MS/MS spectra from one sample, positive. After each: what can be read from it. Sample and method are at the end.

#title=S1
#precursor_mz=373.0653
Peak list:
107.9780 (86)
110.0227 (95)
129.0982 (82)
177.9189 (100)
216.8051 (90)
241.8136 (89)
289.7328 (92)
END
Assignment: Likely inorganic or metal-containing ion. (p = 0.65). Eluted at 5.6 min.

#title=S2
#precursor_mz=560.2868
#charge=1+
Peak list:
101.0963 (3)
105.0336 (100) "C7H5O+"
111.0442 (5) "C6H7O2+"
123.0444 (13) "C7H7O2+"
149.0600 (85) "C9H9O2+"
155.0704 (4)
205.1230 (5) "C13H17O2+"
211.0972 (4)
261.1623 (3)
377.1971 (14) "C21H29O6+ loss of C9H13NO3"
END
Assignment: Ion C30H42NO9+, likely [M+NH4]+ of C30H38O9; structure open. (p = 0.82). Eluted at 5.6 min.

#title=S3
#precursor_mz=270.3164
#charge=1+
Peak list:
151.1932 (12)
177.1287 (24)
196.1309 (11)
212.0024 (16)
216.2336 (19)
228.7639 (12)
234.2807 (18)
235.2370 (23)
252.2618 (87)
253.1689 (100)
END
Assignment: Ion formula probably C18H40N+. Much of the strong signal is not assigned to this ion. Eluted at 5.9 min.

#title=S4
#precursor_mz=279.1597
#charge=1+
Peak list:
100.0974 (7)
110.0101 (7)
141.8728 (8)
149.0236 (100) "C8H5O3+ loss of C8H18O"
150.9681 (8)
154.1966 (8)
192.2046 (8)
197.0212 (39)
261.2232 (8)
266.0571 (8)
END
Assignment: Ion C16H23O4+, likely [M+H]+ of C16H22O4; structure open. Likely class: Benzene and substituted derivatives. (p = 0.88). Eluted at 6.0 min.
Possible structures for C16H22O4 [M+H]+ (probability): Octyl hydrogen phthalate, CCCCCCCCOC(=O)c1ccccc1C(=O)O: 0.17; Dibutyl phthalate, CCCCOC(=O)c1ccccc1C(=O)OCCCC: 0.06; Diisobutyl phthalate, CC(C)COC(=O)c1ccccc1C(=O)OCC(C)C: 0.05; other: 0.72

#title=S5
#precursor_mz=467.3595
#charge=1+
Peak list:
105.0896 (5)
117.0914 (7) "C6H13O2+"
133.0863 (100) "C6H13O3+"
141.1644 (10) "C10H21+"
164.0182 (5)
177.1127 (21) "C8H17O4+"
250.2572 (5)
301.8038 (5)
323.6549 (6)
453.3862 (5)
END
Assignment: Ion C24H51O8+, likely [M+H]+ of C24H50O8; structure open. (p = 0.72). Eluted at 6.1 min.
Possible structures for C24H50O8 [M+H]+ (probability): CCCCCCCCCCOCCOCCOCCOCCOCCOCCOCCO: 0.38; other: 0.62

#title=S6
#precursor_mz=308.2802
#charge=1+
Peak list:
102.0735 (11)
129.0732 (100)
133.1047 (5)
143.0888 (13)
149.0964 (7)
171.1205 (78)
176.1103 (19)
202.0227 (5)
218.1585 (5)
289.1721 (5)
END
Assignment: The ion is C16H38NO4+. Another ion of the same compound would help confirm this. Much of the strong signal is not assigned to this ion. Eluted at 6.6 min.

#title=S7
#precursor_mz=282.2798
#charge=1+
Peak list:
95.0858 (4) "C7H11+ loss of C11H25NO"
97.1014 (7) "C7H13+ loss of C11H23NO"
111.1171 (7) "C8H15+ loss of C10H21NO"
114.0916 (8) "C6H12NO+ loss of C12H24"
128.1071 (6) "C7H14NO+ loss of C11H22"
135.1174 (6) "C10H15+ loss of C8H21NO"
149.1331 (4) "C11H17+ loss of C7H19NO"
247.2429 (22) "C18H31+ loss of H2O + NH3"
265.2534 (17) "C18H33O+ loss of NH3"
282.2800 (100) "C18H36NO+ (precursor)"
END
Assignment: A weak lead: FA 18:1 amide, C18H35NO, [M+H]+. (p = 0.61). Eluted at 6.6 min.

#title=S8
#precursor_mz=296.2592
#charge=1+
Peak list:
90.0915 (19) "C4H12NO+"
95.0858 (6) "C7H11+"
107.0859 (4) "C8H11+ loss of C10H23NO2"
109.1014 (2) "C8H13+ loss of C10H21NO2"
137.1330 (3) "C10H17+ loss of C8H17NO2"
194.0099 (3)
222.0051 (8)
226.2174 (10) "C14H28NO+ loss of C4H6O"
240.0157 (3)
296.2593 (100) "C18H34NO2+ (precursor)"
END
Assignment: Ion formula probably C18H34NO2+. (p = 0.74). Eluted at 6.7 min.

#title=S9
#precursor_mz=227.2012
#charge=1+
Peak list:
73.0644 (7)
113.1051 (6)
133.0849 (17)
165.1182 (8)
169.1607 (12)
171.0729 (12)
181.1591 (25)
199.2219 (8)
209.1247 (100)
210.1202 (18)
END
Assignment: Ion formula probably C14H27O2+. This scan alone may not settle the call. Much of the strong signal is not assigned to this ion. Eluted at 6.8 min.

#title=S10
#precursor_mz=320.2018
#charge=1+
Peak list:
92.0586 (4)
95.9981 (4)
105.0701 (100) "C8H9+"
107.9089 (4)
115.1553 (4)
262.0222 (4)
320.2010 (32) "C22H26NO+ (precursor)"
END
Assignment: Ion formula probably C22H26NO+. (p = 0.68). Eluted at 6.8 min.

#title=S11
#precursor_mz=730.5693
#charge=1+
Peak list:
101.0968 (7) "C6H13O+"
115.0765 (4) "C6H11O2+"
115.1121 (60) "C7H15O+"
117.0913 (47) "C6H13O2+"
173.1544 (100) "C10H21O2+"
175.1344 (7) "C9H19O3+"
291.3626 (4)
316.7803 (4)
466.9048 (5)
509.9467 (5)
END
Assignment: Ion C37H80NO12+, likely [M+NH4]+ of C37H76O12; structure open. Likely class: Organooxygen compounds. (p = 0.89). Eluted at 6.9 min.
Possible structures for C37H76O12 [M+NH4]+ (probability): CCCCOCC(C)OCC(C)OCC(C)OCC(C)OCC(C)OCC(C)OCC(C)OCC(C)OCC(C)OCC(C)OCC(C)O: 0.38; CCCCOC(C)COC(C)COC(C)COC(C)COC(C)COC(C)COC(C)COC(C)COC(C)COC(C)COC(C)CO: 0.13; CCCCOCCCOCCCOCCCOCCCOCCCOCCCOCCCOCCCOCCCOCCCOCCCO: 0.03; other: 0.46

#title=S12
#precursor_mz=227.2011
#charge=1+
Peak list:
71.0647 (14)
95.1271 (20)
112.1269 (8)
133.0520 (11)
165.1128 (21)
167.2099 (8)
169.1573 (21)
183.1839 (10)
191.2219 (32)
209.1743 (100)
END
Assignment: The ion is C14H27O2+. This scan alone may not settle the call. Much of the strong signal is not assigned to this ion. Eluted at 7.1 min.

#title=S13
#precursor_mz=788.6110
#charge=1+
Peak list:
97.1010 (4)
99.0803 (7) "C6H11O+"
101.0963 (4) "C6H13O+"
115.1121 (58) "C7H15O+"
117.0913 (49) "C6H13O2+"
173.1543 (100) "C10H21O2+"
175.1326 (6) "C9H19O3+"
184.0730 (6)
231.1960 (7) "C13H27O3+"
247.2615 (4)
END
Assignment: Ion C40H86NO13+, likely [M+NH4]+ of C40H82O13; structure open. (p = 0.87). Eluted at 7.1 min.
Possible structures for C40H82O13 [M+NH4]+ (probability): CCCCOCC(C)OCC(C)OCC(C)OCC(C)OCC(C)OCC(C)OCC(C)OCC(C)OCC(C)OCC(C)OCC(C)OCC(C)O: 0.49; CCCCOC(C)COC(C)COC(C)COC(C)COC(C)COC(C)COC(C)COC(C)COC(C)COC(C)COC(C)COC(C)CO: 0.15; other: 0.36

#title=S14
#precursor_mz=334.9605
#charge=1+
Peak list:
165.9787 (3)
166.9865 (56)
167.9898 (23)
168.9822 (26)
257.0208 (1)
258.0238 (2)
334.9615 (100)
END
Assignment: Likely inorganic or metal-containing ion. (p = 0.80). Eluted at 7.2 min.

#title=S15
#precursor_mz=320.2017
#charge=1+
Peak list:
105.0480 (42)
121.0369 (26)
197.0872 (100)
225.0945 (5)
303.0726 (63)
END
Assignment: Ion formula probably C22H26NO+. This scan alone may not settle the call. Much of the strong signal is not assigned to this ion. Eluted at 7.3 min.

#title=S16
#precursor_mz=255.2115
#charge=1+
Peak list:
97.1015 (11) "C7H13+ loss of C12H14"
121.0225 (6)
129.9319 (6)
159.1177 (21) "C12H15+ loss of C7H12"
173.1328 (20) "C13H17+ loss of C6H10"
185.1332 (10) "C14H17+ loss of C5H10"
186.9711 (7)
199.1483 (12) "C15H19+ loss of C4H8"
213.1639 (10) "C16H21+ loss of C3H6"
255.2108 (100) "C19H27+ (precursor)"
END
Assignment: Ion formula probably C19H27+. (p = 0.70). Eluted at 7.4 min.

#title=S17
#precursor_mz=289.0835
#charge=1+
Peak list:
106.0862 (3)
136.0220 (2) "C7H6NS+ loss of C8H11NS"
148.0224 (2) "C8H6NS+ loss of C7H11NS"
154.0689 (3) "C8H12NS+ loss of C7H5NS"
182.0102 (3) "C8H8NS2+ loss of C7H9N"
207.0052 (13) "C9H7N2S2+ loss of C6H10"
253.2176 (6)
255.0963 (10) "C15H15N2S+ loss of H2S"
272.0569 (12) "C15H14NS2+ loss of NH3"
289.0837 (100) "C15H17N2S2+ (precursor)"
END
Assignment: Ion formula probably C15H17N2S2+. (p = 0.66). Eluted at 7.5 min.

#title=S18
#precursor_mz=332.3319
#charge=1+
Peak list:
91.0545 (6) "C7H7+"
240.2697 (11) "C16H34N+ loss of C7H8"
241.2732 (2)
332.3322 (100) "C23H42N+ (precursor)"
END
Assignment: Likely Benzyl-dimethyl-tetradecylammonium, CCCCCCCCCCCCCC[N+](C)(C)Cc1ccccc1 or a close isomer (C23H42N, [M]+). Likely class: Benzene and substituted derivatives. (p = 0.83). Eluted at 7.6 min.
Possible structures for C23H42N [M]+ (probability): Benzyl-dimethyl-tetradecylammonium, CCCCCCCCCCCCCC[N+](C)(C)Cc1ccccc1: 0.83; other: 0.17

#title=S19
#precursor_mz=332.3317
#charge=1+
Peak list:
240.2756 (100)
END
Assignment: The ion is C23H42N+. Much of the strong signal is not assigned to this ion. Eluted at 7.8 min.

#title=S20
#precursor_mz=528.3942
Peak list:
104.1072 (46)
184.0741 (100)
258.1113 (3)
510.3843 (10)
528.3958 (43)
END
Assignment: Neutral losses: H2O to 510.3843. Fragments with one fitting formula: 104.1072 C5H14NO+. Commonly read as 104.1072 (choline), though other structures fit. Formula: undetermined. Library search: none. Eluted at 7.9 min.

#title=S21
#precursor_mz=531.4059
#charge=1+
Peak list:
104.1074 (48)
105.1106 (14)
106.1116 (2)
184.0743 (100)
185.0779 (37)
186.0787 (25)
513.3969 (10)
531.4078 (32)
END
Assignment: Neutral losses: H2O to 513.3969. Fragments with one fitting formula: 104.1074 C5H14NO+. Commonly read as 104.1074 (choline), though other structures fit. Formula: undetermined. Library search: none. Eluted at 7.9 min.

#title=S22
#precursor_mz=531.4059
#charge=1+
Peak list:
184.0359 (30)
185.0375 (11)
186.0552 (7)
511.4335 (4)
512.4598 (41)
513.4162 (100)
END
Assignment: Ion formula probably C33H55O5+. This scan alone may not settle the call. Much of the strong signal is not assigned to this ion. Eluted at 7.9 min.

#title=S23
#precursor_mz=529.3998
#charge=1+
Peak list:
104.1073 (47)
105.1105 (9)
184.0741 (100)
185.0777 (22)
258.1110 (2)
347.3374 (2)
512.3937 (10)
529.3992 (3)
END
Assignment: Fragments with one fitting formula: 104.1073 C5H14NO+. Commonly read as 104.1073 (choline), though other structures fit. Ranked ion formulas (unconfirmed): C32H53N2O4+, score 0.38; C25H58N2O7P+, score 0.28. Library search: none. Eluted at 7.9 min.

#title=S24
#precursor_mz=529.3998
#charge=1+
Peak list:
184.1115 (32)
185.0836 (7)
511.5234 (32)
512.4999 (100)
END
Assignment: Ion formula probably C32H53N2O4+. This scan alone may not settle the call. Much of the strong signal is not assigned to this ion. Eluted at 7.9 min.

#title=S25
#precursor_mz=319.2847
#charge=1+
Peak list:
107.0703 (17) "C4H11O3+"
110.0434 (4)
133.0513 (4)
133.0863 (74)
151.0968 (100) "C6H15O4+ loss of C12H24"
162.1514 (4)
184.1143 (4)
201.2591 (4)
258.3227 (4)
301.2902 (8)
END
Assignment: Ion C18H39O4+, likely [M+H]+ of C18H38O4; structure open. Likely class: Organooxygen compounds. (p = 0.97). Eluted at 8.0 min.
Possible structures for C18H38O4 [M+H]+ (probability): Triethylene Glycol Monododecyl Ether, CCCCCCCCCCCCOCCOCCOCCO: 0.30; other: 0.70

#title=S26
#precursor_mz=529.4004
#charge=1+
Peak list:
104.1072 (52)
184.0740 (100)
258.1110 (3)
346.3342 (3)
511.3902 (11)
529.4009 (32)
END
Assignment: Neutral losses: H2O to 511.3902. Ranked ion formulas (unconfirmed): C32H53N2O4+, score 0.81; C25H58N2O7P+, score 0.17. Top candidate: [M+H]+ of C32H52N2O4. Under C32H53N2O4+: fragments: 511.3902 C32H51N2O3+, 104.1072 C5H14NO+. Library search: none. Eluted at 8.0 min.

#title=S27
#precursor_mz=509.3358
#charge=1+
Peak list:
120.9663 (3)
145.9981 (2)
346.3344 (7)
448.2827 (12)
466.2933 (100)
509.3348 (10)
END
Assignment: Ranked ion formulas (unconfirmed): C24H50N2O7P+, score 0.29. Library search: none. Eluted at 8.1 min.

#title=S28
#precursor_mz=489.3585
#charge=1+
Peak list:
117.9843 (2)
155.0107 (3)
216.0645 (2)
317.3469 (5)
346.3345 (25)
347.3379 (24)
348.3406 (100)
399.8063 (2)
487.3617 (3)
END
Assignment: The ion is C30H49O5+. This scan alone may not settle the call. (p = 0.90). Eluted at 8.1 min.
Possible structures for C30H48O5 [M+H]+ (probability): bayogenin, CC1(C)CCC2(C(=O)O)CCC3(C)C(=CCC4C5(C)CC(O)C(O)C(C)(CO)C5CCC43C)C2C1: 0.11; other: 0.89

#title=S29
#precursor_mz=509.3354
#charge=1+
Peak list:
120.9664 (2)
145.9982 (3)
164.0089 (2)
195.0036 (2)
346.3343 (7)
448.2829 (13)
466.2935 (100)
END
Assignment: Ranked ion formulas (unconfirmed): C24H50N2O7P+, score 0.13. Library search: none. Eluted at 8.2 min.

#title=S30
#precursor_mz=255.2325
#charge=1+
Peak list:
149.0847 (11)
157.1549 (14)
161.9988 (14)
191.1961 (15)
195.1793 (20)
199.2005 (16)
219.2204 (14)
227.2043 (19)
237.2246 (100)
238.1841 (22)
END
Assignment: Ion C16H31O2+, likely [M+H]+ of C16H30O2; structure open. Much of the strong signal is not assigned to this ion. Eluted at 8.3 min.

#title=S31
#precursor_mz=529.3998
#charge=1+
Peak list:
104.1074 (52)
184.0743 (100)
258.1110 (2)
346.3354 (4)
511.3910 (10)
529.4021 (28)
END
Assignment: Fragments with one fitting formula: 104.1074 C5H14NO+. Commonly read as 104.1074 (choline), though other structures fit. Ranked ion formulas (unconfirmed): C25H58N2O7P+, score 0.17. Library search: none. Eluted at 8.3 min.

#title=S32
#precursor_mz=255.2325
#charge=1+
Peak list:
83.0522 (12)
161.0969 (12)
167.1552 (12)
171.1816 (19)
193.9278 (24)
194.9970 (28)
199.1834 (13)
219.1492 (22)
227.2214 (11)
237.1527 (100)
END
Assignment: The ion is C16H31O2+. This scan alone may not settle the call. Much of the strong signal is not assigned to this ion. Eluted at 8.6 min.

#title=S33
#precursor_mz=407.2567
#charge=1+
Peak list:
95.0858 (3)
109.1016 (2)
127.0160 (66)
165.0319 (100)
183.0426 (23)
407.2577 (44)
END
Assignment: Ranked ion formulas (unconfirmed): C20H40O6P+, score 0.78; C25H36NaO3+, score 0.14. Top candidate: [M+H]+ of C20H39O6P. Under C20H40O6P+: assigned ions: 183.0426 C5H12O5P+, 165.0319 C5H10O4P+, 127.0160 C2H8O4P+. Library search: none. Eluted at 8.7 min.

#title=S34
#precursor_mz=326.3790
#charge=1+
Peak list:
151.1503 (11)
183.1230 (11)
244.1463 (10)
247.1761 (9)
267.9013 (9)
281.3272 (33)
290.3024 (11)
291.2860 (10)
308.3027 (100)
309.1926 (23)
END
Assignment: Ion formula probably C22H48N+. Much of the strong signal is not assigned to this ion. Eluted at 8.9 min.

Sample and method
Species: Homo sapiens
Mass spectrometer: LTQ Orbitrap Velos
Sample: treatment: SARS-CoV-2 infection (USA-WA1/2020); strain: HEK293T-ACE2; material: cells
Project: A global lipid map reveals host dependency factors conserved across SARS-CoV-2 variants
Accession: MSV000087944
